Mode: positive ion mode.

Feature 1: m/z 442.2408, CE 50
strong (>30%): 70.0650 [C4H8N+]
medium (5-30%): 84.0813 [C5H10N+] 86.0604 [C4H8NO+] 159.0480 171.0790 [C10H9N3+•] 442.2443 [C18H32N7O6+ precursor]
ID: Likely formula C18H31N7O6 ([M+H]+, ion C18H32N7O6+). Likely class: Polypeptides. This scan alone may not settle the call. Estimated probability 0.93. RT 12.4 min.

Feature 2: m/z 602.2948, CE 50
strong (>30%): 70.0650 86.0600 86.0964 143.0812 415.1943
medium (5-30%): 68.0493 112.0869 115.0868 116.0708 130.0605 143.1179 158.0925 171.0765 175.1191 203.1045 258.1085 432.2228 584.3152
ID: By mass alone: 171.0765 C7H11N2O3+, 158.0925 C6H12N3O2+, 143.1179 C7H15N2O+, 143.0812 C6H11N2O2+, 116.0708 C5H10NO2+, 115.0868 C5H11N2O+, 112.0869 C5H10N3+, 86.0964 C5H12N+, 86.0600 C4H8NO+, 70.0650 C4H8N+, 68.0493 C4H6N+. Possible markers: 86.0964 (leucine or isoleucine immonium), 70.0650 (proline immonium). No formula scored well. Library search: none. The spectrum may be mixed. RT 11.6 min.

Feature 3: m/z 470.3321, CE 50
strong (>30%): 57.0698 [C4H9+] 171.1379 [C10H19O2+]
medium (5-30%): 59.0492 [C3H7O+] 70.0653 [C4H8N+] 71.0856 [C5H11+] 73.0285 [C3H5O2+] 87.0442 [C4H7O2+] 89.0598 [C4H9O2+] 399.8243
ID: Tentative composition C22H48NO9+. This ion alone may not settle the call. Estimated probability 0.68. RT 0.8 min.

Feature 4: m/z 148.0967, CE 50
strong (>30%): 56.0494 [C3H6N+ loss of C3H8O3] 84.0443 [C4H6NO+ loss of C2H8O2] 85.0841
medium (5-30%): 44.0494 [C2H6N+] 45.0088 56.8968 102.0557 [C4H8NO2+ loss of C2H6O]
ID: Composition C6H14NO3+; not identified further. This scan alone may not settle the call. Estimated probability 0.98. The spectrum may be mixed. RT 18.2 min.

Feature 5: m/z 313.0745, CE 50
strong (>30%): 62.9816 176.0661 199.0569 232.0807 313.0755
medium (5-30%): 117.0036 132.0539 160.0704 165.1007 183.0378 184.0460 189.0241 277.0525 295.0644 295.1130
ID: No formula scored well. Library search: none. The spectrum may be mixed. RT 8.5 min.

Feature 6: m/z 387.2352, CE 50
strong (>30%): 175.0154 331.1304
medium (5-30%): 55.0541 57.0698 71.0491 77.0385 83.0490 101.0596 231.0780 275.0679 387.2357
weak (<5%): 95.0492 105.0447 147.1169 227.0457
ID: Tentative composition C18H36NaO7+. This ion alone may not settle the call. The spectrum may be mixed. RT 0.8 min.

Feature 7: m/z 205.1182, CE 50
strong (>30%): 84.0808 [C5H10N+]
medium (5-30%): 60.0442 [C2H6NO+] 72.0807 [C4H10N+] 187.7835
ID: Likely formula C8H16N2O4 ([M+H]+, ion C8H17N2O4+). Likely class: Carboxylic acids and derivatives. Estimated probability 0.72. RT 13.5 min.
Candidates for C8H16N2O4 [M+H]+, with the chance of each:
- CML - carboxymethyl lysine, NC(CCCCNCC(=O)O)C(=O)O: 0.14
- not listed: 0.86

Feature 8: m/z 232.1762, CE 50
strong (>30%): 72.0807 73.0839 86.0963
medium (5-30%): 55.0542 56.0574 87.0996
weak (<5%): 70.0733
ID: No formula scored well. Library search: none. RT 3.7 min.

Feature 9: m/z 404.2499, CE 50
strong (>30%): 84.0808 [C5H10N+] 129.1025 [C6H13N2O+]
medium (5-30%): 115.9292 210.1232 [C10H16N3O2+]
ID: [M+H]+ of C17H33N5O6; a weak lead is lysylglutamyllysine, NCCCCC(N)C(=O)NC(CCC(=O)O)C(=O)NC(CCCCN)C(=O)O or something close to it. Likely class: Polypeptides. This scan alone may not settle the call. Estimated probability 0.60. RT 16.5 min.
Candidates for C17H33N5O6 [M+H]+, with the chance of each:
- lysylglutamyllysine, NCCCCC(N)C(=O)NC(CCC(=O)O)C(=O)NC(CCCCN)C(=O)O: 0.60
- glutamyllysyllysine, NCCCCC(NC(=O)C(CCCCN)NC(=O)C(N)CCC(=O)O)C(=O)O: 0.04
- not listed: 0.36

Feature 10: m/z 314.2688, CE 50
strong (>30%): 57.0699 [C4H9+] 69.0701 [C5H9+] 71.0856 [C5H11+] 81.0700 [C6H9+] 154.1595 [C10H20N+] 155.1624 201.1673
medium (5-30%): 55.0542 [C4H7+] 67.0542 [C5H7+] 78.8747 86.0965 [C5H12N+] 88.9323 95.0854 [C7H11+] 98.0968 [C6H12N+] 135.0520 143.0378 200.1655
ID: Composition C18H36NO3+; not identified further. Estimated probability 0.95. RT 0.8 min.

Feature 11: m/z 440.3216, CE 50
strong (>30%): 57.0697 [C4H9+] 59.0491 [C3H7O+] 70.0650 89.0594 [C4H9O2+] 115.0751 [C6H11O2+]
medium (5-30%): 55.0540 [C4H7+] 57.0334 [C3H5O+] 69.0699 [C5H9+] 71.0857 [C5H11+] 72.0808 85.1010 [C6H13+] 86.0962 97.0652 [C6H9O+] 119.0855 [C9H11+] 133.0862 [C6H13O3+] 153.1379 171.1379 [C10H19O2+] 182.1186
ID: Tentative composition C21H46NO8+. This spectrum alone may not be enough to confirm it. Estimated probability 0.81. The spectrum may be mixed. RT 0.8 min.

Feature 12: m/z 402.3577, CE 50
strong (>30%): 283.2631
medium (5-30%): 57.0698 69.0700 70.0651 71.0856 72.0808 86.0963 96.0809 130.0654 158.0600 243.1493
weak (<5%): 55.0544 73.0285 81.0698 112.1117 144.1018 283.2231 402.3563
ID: Formula candidates: C23H48NO4+ 0.89. Assuming C23H48NO4+: assigned ions: 283.2631 C18H35O2+, 73.0285 C3H5O2+, 71.0856 C5H11+, 69.0700 C5H9+, 57.0698 C4H9+, 55.0544 C4H7+. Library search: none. The spectrum may be mixed. RT 0.9 min.

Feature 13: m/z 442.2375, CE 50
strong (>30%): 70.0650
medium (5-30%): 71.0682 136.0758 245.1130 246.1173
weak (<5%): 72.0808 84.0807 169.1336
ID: Likely formula C20H32N4O7 ([M+H]+, ion C20H33N4O7+). Likely class: Polypeptides. The selected precursor is its M+1 isotope peak. Estimated probability 0.93. RT 7.1 min.

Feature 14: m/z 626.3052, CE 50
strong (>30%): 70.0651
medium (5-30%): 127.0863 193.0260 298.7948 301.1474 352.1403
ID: By mass alone: 127.0863 C6H11N2O+, 70.0651 C4H8N+. Possible markers: 70.0651 (proline immonium). No formula scored well. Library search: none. RT 9.2 min.

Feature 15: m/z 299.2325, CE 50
strong (>30%): 84.0806 [C5H10N+] 136.0756 [C8H10NO+] 140.1434 [C9H18N+] 154.1584 [C10H20N+]
medium (5-30%): 55.0545 [C4H7+] 70.0651 [C4H8N+] 71.0851 [C5H11+] 72.0810 [C4H10N+] 86.0962 [C5H12N+] 91.0543 [C7H7+] 119.0493 [C8H7O+] 162.9855 163.2092 196.0233 196.1599 202.8952 299.2317 [C16H31N2O3+ precursor]
ID: Likely formula C16H30N2O3 ([M+H]+, ion C16H31N2O3+). Likely class: Carboxylic acids and derivatives. Estimated probability 0.90. RT 5.6 min.
Candidates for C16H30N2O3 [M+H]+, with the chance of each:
- CC(C)CC(NC(=O)C(C(C)C)N1CCCCC1)C(=O)O: 0.07
- CCC(C)C(NC(=O)C(C(C)C)N1CCCCC1)C(=O)O (in silico): 0.07
- not listed: 0.86

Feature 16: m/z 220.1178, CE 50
strong (>30%): 90.0547 [C3H8NO2+] 121.0843 124.0759 [C7H10NO+ loss of C2H8O4]
medium (5-30%): 57.0701 [C4H9+] 67.0542 [C5H7+] 69.9562 70.0287 [C3H4NO+] 72.0445 [C3H6NO+] 72.0808 [C4H10N+] 85.0649 [C5H9O+] 86.0961 [C5H12N+] 95.0495 [C6H7O+] 98.0235 [C4H4NO2+] 116.0343 [C4H6NO3+ (*C(=O)NCCC(=O)O)] 120.0807 [C8H10N+] 126.0199 202.1069 [C9H16NO4+ loss of H2O]
ID: [M+H]+ of C9H17NO5, probably pantothenic acid, CC(C)(CO)C(O)C(=O)NCCC(=O)O. Estimated probability 0.82. RT 1.8 min.
Candidates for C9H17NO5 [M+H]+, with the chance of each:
- pantothenic acid, CC(C)(CO)C(O)C(=O)NCCC(=O)O: 0.82
- not listed: 0.18

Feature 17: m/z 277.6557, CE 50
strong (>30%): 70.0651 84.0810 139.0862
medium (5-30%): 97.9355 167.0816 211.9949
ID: By mass alone: 70.0651 C4H8N+. Possible markers: 70.0651 (proline immonium). No formula scored well. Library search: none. RT 13.2 min.

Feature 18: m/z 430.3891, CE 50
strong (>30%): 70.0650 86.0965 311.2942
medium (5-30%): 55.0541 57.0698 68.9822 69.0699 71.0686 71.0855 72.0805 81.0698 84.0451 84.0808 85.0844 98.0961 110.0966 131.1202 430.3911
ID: Formula candidates: C25H52NO4+ 0.86. Assuming C25H52NO4+: assigned ions: 311.2942 C20H39O2+, 81.0698 C6H9+, 71.0855 C5H11+, 69.0699 C5H9+, 57.0698 C4H9+, 55.0541 C4H7+. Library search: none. The spectrum may be mixed. RT 0.9 min.

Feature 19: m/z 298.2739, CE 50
strong (>30%): 55.0541 [C4H7+] 57.0698 [C4H9+] 69.0697 [C5H9+] 71.0855 [C5H11+] 74.0964 [C4H12N+] 81.0698 [C6H9+] 95.0854 [C7H11+]
medium (5-30%): 58.0650 [C3H8N+] 67.0541 [C5H7+] 70.0650 [C4H8N+] 72.0809 [C4H10N+] 83.0856 [C6H11+] 85.1012 [C6H13+] 97.1009 [C7H13+] 107.0852 [C8H11+] 109.1010 [C8H13+] 158.1899 [C10H24N+] 201.1681
ID: Likely formula C18H35NO2 ([M+H]+, ion C18H36NO2+). Estimated probability 0.71. The spectrum may be mixed. RT 0.8 min.

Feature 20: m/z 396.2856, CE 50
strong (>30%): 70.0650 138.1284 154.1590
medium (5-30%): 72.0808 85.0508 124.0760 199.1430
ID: By mass alone: 154.1590 C10H20N+, 124.0760 C7H10NO+, 72.0808 C4H10N+, 70.0650 C4H8N+. Possible markers: 70.0650 (proline immonium). No formula scored well. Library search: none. RT 1.4 min.

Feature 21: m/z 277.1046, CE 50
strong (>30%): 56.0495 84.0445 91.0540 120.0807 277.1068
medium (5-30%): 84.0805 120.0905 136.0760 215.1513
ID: By mass alone: 136.0760 C8H10NO+, 120.0807 C8H10N+, 91.0540 C7H7+, 84.0805 C5H10N+, 84.0445 C4H6NO+, 56.0495 C3H6N+. Possible markers: 136.0760 (tyrosine immonium), 120.0807 (phenylalanine immonium), 91.0540 (benzyl or tropylium). No formula scored well. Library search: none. RT 1.5 min.

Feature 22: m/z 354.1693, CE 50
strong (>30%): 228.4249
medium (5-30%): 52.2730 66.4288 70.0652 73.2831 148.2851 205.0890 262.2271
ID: Tentative composition C21H24NO4+. Much of the strong signal is not assigned to this ion. RT 8.0 min.

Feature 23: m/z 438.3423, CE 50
strong (>30%): 57.0698 [C4H9+] 70.0651 71.0854 [C5H11+] 89.0594 [C4H9O2+] 146.0963 166.0861 [C9H12NO2+] 227.2012 [C14H27O2+]
medium (5-30%): 55.0542 [C4H7+] 59.0492 [C3H7O+] 59.9755 83.0856 [C6H11+] 85.1007 [C6H13+] 87.0438 [C4H7O2+] 133.0864 [C6H13O3+] 222.1282
ID: Composition C22H48NO7+; not identified further. This scan alone may not settle the call. Estimated probability 0.96. The spectrum may be mixed. RT 0.8 min.

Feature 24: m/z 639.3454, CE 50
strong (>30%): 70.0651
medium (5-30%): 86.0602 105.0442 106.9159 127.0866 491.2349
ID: By mass alone: 127.0866 C6H11N2O+, 105.0442 C6H5N2+, 86.0602 C4H8NO+, 70.0651 C4H8N+. Possible markers: 70.0651 (proline immonium). Formula candidates: C27H51N4O13+ 0.25. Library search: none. RT 13.0 min.

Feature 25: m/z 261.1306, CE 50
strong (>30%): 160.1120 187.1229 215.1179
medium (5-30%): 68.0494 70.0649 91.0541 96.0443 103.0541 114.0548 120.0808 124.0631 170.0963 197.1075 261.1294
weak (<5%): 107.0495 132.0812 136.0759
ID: By mass alone: 120.0808 C8H10N+, 114.0548 C5H8NO2+, 103.0541 C8H7+, 96.0443 C5H6NO+, 91.0541 C7H7+, 70.0649 C4H8N+, 68.0494 C4H6N+. Possible markers: 91.0541 (benzyl or tropylium). No formula scored well. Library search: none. The spectrum may be mixed. RT 1.6 min.

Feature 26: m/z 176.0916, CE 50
strong (>30%): 84.0446 [C4H6NO+ loss of C3H8O3] 112.0754 [C6H10NO+ loss of CH2O2 + H2O] 130.0860 [C6H12NO2+ loss of CH2O2]
medium (5-30%): 54.3821 104.3145 118.6116 127.3918
ID: [M+H]+ of C7H13NO4; best candidate, uncertain: 2-(ethylamino)pentanedioic acid, CCNC(CCC(=O)O)C(=O)O. Likely class: Carboxylic acids and derivatives. Estimated probability 0.54. RT 9.0 min.
Candidates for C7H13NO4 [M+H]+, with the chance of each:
- 2-(ethylamino)pentanedioic acid, CCNC(CCC(=O)O)C(=O)O: 0.54
- not listed: 0.46

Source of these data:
Source: Escherichia coli
MS platform: Thermo Orbitrap Exploris 240
This injection: strain: clinical isolate; dose: 4x MIC; time: 0 h; material: culture supernatant
Project: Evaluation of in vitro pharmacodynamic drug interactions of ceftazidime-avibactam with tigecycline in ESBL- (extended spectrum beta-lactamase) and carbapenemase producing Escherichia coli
